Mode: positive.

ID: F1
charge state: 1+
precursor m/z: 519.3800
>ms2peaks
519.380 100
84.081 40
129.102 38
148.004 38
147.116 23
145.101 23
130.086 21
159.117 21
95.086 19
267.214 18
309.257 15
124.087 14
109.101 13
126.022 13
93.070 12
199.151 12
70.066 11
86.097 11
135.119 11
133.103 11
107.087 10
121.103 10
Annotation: Small ions: 159.117 C12H15+, 145.101 C11H13+, 109.101 C8H13+, 95.086 C7H11+, 84.081 C5H10N+. Possible markers: 84.081 (lysine or pipecolate immonium). Eluted at 3.7 min.

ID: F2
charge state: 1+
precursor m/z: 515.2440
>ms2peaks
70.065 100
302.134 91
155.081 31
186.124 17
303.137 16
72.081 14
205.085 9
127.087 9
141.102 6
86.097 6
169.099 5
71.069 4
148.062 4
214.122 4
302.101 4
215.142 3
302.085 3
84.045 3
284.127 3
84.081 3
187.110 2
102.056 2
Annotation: C21H35N6O9+; most likely C21H34N6O9 as [M+H]+. No structure assigned. Likely class: Carboxylic acids and derivatives. A better scan would help confirm this. Estimated probability 0.88. Eluted at 0.7 min.
Candidates for C21H34N6O9 [M+H]+, with the chance of each: CC(C)C(NC(=O)C(N)CC(N)=O)C(=O)N1CCCC1C(=O)NCC(=O)NC(CCC(=O)O)C(=O)O (in silico), p=0.17 | other, p=0.83

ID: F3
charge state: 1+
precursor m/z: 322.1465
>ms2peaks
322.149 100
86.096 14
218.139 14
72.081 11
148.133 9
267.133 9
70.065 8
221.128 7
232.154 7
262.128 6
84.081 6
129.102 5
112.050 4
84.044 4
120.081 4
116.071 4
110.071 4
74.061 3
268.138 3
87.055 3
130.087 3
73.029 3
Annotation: C13H24NO8+; most likely C13H24NO8 as [M]+. No structure assigned. Estimated probability 0.80. Eluted at 0.8 min.
Candidates for C13H24NO8 [M]+, with the chance of each: C[N+](C)(C)CCOCCOC(=O)CC(O)(CC(=O)O)C(=O)O (in silico), p=0.15 | other, p=0.85

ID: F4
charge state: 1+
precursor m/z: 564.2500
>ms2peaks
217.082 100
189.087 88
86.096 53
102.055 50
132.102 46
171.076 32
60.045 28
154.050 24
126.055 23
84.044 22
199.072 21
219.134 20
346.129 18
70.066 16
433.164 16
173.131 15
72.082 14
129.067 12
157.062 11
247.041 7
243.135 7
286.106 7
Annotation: C22H38N5O12+; most likely C22H37N5O12 as [M+H]+. No structure assigned. Estimated probability 0.87. Eluted at 1.5 min.

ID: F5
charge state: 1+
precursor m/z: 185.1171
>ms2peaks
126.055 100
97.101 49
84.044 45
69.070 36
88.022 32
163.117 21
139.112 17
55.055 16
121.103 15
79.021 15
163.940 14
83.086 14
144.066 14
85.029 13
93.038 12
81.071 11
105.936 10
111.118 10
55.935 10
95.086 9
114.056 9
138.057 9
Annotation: Composition C10H17O3+; not identified further. Much of the strong signal is not assigned to this ion. Eluted at 3.2 min.

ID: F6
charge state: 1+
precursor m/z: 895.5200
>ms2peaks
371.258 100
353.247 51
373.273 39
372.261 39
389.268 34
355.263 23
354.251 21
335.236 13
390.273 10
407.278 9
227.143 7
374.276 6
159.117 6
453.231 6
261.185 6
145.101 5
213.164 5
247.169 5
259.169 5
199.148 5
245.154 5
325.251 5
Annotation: Small ions: 159.117 C12H15+, 145.101 C11H13+. Eluted at 3.8 min.

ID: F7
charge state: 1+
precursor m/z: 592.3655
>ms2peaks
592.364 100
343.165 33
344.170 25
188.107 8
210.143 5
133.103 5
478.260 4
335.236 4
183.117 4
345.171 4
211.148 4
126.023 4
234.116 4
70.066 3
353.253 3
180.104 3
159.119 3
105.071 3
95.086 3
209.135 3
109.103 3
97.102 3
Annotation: Small ions: 105.071 C8H9+, 97.102 C7H13+, 95.086 C7H11+, 70.066 C4H8N+. Eluted at 4.2 min.

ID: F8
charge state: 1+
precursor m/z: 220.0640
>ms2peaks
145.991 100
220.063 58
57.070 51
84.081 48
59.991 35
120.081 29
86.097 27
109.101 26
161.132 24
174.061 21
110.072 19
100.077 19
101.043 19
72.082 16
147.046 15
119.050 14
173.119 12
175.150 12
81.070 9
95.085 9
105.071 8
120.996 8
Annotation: Tentative composition C8H14NO4S+. Estimated probability 0.54. Eluted at 2.5 min.

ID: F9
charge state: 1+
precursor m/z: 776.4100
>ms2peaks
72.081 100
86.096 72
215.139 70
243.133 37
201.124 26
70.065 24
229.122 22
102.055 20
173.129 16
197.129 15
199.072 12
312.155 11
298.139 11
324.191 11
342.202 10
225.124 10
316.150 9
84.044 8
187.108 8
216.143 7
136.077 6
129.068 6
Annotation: Small ions: 102.055 C4H8NO2+, 86.096 C5H12N+, 84.044 C4H6NO+, 72.081 C4H10N+, 70.065 C4H8N+. Possible markers: 86.096 (leucine or isoleucine immonium), 70.065 (proline immonium). Eluted at 2.3 min.

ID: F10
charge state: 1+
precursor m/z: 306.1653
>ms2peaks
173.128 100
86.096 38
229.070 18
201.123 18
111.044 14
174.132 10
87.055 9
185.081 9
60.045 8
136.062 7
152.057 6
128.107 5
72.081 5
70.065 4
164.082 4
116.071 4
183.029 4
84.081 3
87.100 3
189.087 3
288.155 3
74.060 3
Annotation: C12H24N3O6+; most likely C12H23N3O6 as [M+H]+. No structure assigned. Likely class: Polypeptides. Estimated probability 0.95. Eluted at 0.5 min.
Candidates for C12H23N3O6 [M+H]+, with the chance of each: Ser-Leu-Ser, CC(C)CC(NC(=O)C(N)CO)C(=O)NC(CO)C(=O)O, p=0.16 | Ser-Ile-Ser, CCC(C)C(NC(=O)C(N)CO)C(=O)NC(CO)C(=O)O, p=0.04 | other, p=0.80

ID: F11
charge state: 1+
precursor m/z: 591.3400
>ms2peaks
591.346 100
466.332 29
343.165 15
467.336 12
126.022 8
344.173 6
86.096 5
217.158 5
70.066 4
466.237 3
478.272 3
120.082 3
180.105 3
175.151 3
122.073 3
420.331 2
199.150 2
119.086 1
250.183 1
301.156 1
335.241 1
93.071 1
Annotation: Small ions: 120.082 C8H10N+, 119.086 C9H11+, 86.096 C5H12N+, 70.066 C4H8N+. Possible markers: 86.096 (leucine or isoleucine immonium). Eluted at 3.8 min.

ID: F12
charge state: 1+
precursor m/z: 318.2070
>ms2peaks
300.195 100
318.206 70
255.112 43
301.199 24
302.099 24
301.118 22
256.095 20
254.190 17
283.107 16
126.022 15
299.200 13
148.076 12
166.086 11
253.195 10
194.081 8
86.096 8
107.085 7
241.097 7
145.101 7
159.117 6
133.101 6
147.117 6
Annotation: Tentative composition C19H28NO3+. Eluted at 2.8 min.

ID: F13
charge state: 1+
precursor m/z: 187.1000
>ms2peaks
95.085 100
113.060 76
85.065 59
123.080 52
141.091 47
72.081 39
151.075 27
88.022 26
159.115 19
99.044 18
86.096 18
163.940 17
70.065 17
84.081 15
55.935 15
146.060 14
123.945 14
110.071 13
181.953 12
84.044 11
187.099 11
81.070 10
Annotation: Small ions: 95.085 C7H11+, 86.096 C5H12N+, 84.081 C5H10N+, 72.081 C4H10N+, 70.065 C4H8N+. Possible markers: 86.096 (leucine or isoleucine immonium), 84.081 (lysine or pipecolate immonium), 70.065 (proline immonium). Eluted at 1.9 min.

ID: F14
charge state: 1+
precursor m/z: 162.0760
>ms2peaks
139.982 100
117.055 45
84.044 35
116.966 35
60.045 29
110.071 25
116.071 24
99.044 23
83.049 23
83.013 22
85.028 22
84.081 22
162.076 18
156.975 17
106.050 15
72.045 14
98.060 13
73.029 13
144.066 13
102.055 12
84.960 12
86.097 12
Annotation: Composition C6H12NO4+; not identified further. Estimated probability 0.99. Eluted at 0.8 min.
Candidates for C6H13NO5 [M+H-H2O]+, with the chance of each: 2-amino-6-(hydroxymethyl)oxane-3,4,5-triol, NC1OC(CO)C(O)C(O)C1O, p=0.06 | Glucosamine, NC1C(O)OC(CO)C(O)C1O, p=0.05 | other, p=0.89

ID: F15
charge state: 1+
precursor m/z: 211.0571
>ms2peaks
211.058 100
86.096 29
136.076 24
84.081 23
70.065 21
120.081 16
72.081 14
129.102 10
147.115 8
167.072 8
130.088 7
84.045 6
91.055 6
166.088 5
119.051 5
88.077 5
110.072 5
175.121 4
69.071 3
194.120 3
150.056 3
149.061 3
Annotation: Small ions: 69.071 C5H9+. Eluted at 1.1 min.

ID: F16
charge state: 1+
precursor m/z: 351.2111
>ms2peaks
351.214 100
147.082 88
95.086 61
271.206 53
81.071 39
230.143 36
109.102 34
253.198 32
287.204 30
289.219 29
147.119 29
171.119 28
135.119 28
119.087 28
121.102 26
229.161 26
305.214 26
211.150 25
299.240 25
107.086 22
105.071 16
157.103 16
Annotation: Small ions: 121.102 C9H13+, 119.087 C9H11+, 109.102 C8H13+, 95.086 C7H11+, 81.071 C6H9+. Eluted at 4.7 min.

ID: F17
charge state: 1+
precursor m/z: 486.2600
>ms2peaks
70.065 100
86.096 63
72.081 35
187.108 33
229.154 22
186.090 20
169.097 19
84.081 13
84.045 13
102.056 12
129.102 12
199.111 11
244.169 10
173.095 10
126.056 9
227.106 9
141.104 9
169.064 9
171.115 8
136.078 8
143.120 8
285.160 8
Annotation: C21H36N5O8+; most likely C21H35N5O8 as [M+H]+. No structure assigned. Estimated probability 0.74. Eluted at 1.6 min.

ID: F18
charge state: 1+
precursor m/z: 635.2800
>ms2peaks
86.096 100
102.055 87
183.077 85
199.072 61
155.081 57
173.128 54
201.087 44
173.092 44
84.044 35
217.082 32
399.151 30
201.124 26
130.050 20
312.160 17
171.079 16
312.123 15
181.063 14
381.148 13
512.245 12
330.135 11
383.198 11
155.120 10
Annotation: Small ions: 130.050 C5H8NO3+, 102.055 C4H8NO2+, 86.096 C5H12N+, 84.044 C4H6NO+. Possible markers: 86.096 (leucine or isoleucine immonium), 84.044 (glutamate or glutamine fragment). Eluted at 0.8 min.

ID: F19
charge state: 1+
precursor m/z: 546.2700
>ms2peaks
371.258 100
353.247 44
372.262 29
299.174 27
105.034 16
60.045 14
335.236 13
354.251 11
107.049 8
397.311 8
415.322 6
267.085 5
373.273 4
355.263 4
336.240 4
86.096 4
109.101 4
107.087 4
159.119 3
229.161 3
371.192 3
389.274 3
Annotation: Tentative composition C26H44NO9S+. Estimated probability 0.52. Eluted at 3.8 min.

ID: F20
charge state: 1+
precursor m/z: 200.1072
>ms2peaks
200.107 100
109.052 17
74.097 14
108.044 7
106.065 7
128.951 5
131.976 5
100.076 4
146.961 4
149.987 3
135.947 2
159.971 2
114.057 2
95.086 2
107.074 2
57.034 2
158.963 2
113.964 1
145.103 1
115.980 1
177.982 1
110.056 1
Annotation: C13H14NO+; most likely C13H13NO as [M+H]+. No structure assigned. Eluted at 4.4 min.

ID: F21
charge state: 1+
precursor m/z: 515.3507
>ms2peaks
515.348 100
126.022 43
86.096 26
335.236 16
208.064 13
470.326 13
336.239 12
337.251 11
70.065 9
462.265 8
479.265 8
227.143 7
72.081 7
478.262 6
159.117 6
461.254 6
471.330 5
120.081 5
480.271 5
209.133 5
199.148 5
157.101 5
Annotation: Candidate ion formulas, none certain: C27H51N2O5S+, score 0.23. Small ions: 159.117 C12H15+, 120.081 C8H10N+, 86.096 C5H12N+, 72.081 C4H10N+, 70.065 C4H8N+. Possible markers: 86.096 (leucine or isoleucine immonium), 70.065 (proline immonium). Eluted at 3.1 min.

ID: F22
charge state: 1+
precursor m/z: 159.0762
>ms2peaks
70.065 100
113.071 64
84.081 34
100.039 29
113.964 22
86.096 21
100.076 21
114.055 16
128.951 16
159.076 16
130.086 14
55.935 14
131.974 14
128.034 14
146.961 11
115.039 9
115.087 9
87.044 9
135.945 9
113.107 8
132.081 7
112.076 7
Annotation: C6H11N2O3+; most likely C6H10N2O3 as [M+H]+. No structure assigned. Likely class: Carboxylic acids and derivatives. Estimated probability 0.86. Eluted at 0.6 min.

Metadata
Organism or sample type: Mus musculus
Instrument: Q Exactive
Preparation in this study: Fecal samples extracted and analysed by reversed-phase LC-MS/MS on a Q Exactive in positive mode; features detected and networked with GNPS, m/z 75-1000.
This injection: method: RPLC positive mode Q Exactive; medium: high-fat diet; genotype: Ldlr knockout; material: feces; health: healthy; time: age 14 weeks; treatment: air (control)
Title: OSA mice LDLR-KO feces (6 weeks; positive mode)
Keywords: sleep apnea, atherosclerosis, gut microbiome, gut metabolome, metabolic diseases
Repository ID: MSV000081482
